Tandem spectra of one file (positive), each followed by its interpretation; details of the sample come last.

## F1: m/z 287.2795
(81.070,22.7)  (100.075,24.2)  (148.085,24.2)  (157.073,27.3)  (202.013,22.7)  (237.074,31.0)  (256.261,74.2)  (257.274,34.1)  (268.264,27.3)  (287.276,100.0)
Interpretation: Fragments with one fitting formula: 100.075 C5H10NO+, 81.070 C6H9+. Observed at 329 s.

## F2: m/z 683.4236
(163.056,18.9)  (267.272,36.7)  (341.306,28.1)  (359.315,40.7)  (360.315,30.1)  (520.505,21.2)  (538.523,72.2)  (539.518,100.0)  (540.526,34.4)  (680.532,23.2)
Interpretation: Unknown. Observed at 372 s.

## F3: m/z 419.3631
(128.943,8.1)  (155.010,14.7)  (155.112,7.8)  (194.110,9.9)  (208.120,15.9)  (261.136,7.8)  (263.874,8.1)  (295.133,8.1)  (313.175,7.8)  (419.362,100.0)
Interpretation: Best ion formula, uncertain: C26H47N2O2+. Observed at 458 s.

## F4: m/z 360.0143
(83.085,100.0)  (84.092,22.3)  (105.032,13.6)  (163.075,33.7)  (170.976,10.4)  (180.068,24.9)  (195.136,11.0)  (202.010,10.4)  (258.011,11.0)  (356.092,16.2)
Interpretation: Fragments with one fitting formula: 83.085 C6H11+. Observed at 55 s.

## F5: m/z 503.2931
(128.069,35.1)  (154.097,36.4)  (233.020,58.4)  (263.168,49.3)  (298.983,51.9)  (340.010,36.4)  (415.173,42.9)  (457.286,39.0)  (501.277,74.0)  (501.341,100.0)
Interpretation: Mass differences fit CH2O2 to 457.286. Fragments with one fitting formula: 154.097 C7H12N3O+. Observed at 616 s.

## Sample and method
Organism: Homo sapiens
Mass spectrometer: impact
Study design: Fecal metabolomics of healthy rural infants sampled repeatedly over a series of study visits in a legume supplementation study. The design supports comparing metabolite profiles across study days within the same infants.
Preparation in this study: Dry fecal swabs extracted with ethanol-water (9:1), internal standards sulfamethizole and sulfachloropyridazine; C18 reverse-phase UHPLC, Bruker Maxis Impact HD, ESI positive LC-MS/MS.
Clinical group: healthy
Extract: ethanol-water (9:1)
Time: day 24
Method: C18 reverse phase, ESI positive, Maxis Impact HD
Material: feces
Study: Malawi Legume Study
